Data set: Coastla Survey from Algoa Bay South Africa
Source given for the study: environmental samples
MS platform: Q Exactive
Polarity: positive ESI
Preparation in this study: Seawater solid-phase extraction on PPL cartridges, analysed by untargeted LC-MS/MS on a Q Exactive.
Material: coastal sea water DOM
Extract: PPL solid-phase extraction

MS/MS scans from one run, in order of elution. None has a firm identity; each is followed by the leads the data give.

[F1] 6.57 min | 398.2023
363.180 / 51, 171.102 / 135 C9H15O3+, 157.086 / 93 C8H13O3+, 145.086 / 110 C7H13O3+, 131.070 / 943 C6H11O3+, 117.091 / 61 C6H13O2+, 117.055 / 999 C5H9O3+, 113.096 / 63 C7H13O+,
99.081 / 75 C6H11O+, 81.070 / 97 C6H9+
Identity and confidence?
Ion formula probably C16H32NO10+. This ion alone may not settle the call. Confidence 0.61.

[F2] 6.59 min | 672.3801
672.381 / 999 C30H58NO15+ (precursor), 350.181 / 52 C15H28NO8+, 190.107 / 66 C8H16NO4+, 172.097 / 61 C8H14NO3+, 160.097 / 648 C7H14NO3+, 146.081 / 675 C6H12NO3+, 145.086 / 57 C7H13O3+, 117.055 / 144 C5H9O3+,
87.045 / 64 C4H7O2+, 86.061 / 57 C4H8NO+
Which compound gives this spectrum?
Ion formula probably C30H58NO15+. A better scan would help confirm this. Confidence 0.74.

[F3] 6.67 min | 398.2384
363.180 / 116, 171.102 / 380 C9H15O3+, 145.086 / 586 C7H13O3+, 131.070 / 999 C6H11O3+, 117.091 / 133 C6H13O2+, 117.055 / 403 C5H9O3+, 113.096 / 160 C7H13O+, 103.039 / 377 C4H7O3+,
87.045 / 92 C4H7O2+, 81.070 / 189 C6H9+
Which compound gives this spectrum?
Ion C17H36NO9+, likely [M+NH4]+ of C17H32O9; structure open. Confidence 0.75.
